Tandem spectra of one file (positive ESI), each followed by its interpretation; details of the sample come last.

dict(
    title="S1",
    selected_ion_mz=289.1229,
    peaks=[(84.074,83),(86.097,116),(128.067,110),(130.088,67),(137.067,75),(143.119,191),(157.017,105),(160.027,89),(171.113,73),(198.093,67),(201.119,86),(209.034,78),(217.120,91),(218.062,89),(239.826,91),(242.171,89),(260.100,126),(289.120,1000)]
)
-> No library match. No formula scored well. Small ions: 86.097 C5H12N+. tR 0.6 min.

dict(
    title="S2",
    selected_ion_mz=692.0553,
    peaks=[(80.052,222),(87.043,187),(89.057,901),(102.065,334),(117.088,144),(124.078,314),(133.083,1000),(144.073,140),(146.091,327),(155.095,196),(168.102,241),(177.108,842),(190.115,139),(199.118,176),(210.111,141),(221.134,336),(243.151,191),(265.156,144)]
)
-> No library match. No formula scored well. Small ions: 146.091 C5H12N3O2+, 87.043 C4H7O2+. tR 4.4 min.

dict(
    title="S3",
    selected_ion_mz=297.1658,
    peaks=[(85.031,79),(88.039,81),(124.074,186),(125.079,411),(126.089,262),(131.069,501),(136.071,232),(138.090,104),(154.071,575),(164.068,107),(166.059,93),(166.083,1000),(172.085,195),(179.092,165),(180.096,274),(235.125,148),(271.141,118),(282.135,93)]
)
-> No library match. No formula scored well. Small ions: 88.039 C3H6NO2+. tR 4.7 min.

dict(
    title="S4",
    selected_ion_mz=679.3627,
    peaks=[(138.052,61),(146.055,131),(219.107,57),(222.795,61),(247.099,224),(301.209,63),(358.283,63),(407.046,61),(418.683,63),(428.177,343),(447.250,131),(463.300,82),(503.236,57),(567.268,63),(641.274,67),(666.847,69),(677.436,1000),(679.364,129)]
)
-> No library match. No formula scored well. tR 5.3 min.

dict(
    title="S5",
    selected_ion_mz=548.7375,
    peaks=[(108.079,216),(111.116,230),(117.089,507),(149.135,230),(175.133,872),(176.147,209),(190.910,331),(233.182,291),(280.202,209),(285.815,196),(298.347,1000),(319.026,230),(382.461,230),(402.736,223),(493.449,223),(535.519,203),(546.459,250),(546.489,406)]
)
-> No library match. No formula scored well. Small ions: 111.116 C8H15+. tR 8.6 min.

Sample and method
Species: Homo sapiens
Acquired on: impact
Clinical group: healthy
Time: day 18
Material: feces
Extract: ethanol-water (9:1)
Method: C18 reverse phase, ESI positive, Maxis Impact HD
Data set: Malawi Legume Study
Repository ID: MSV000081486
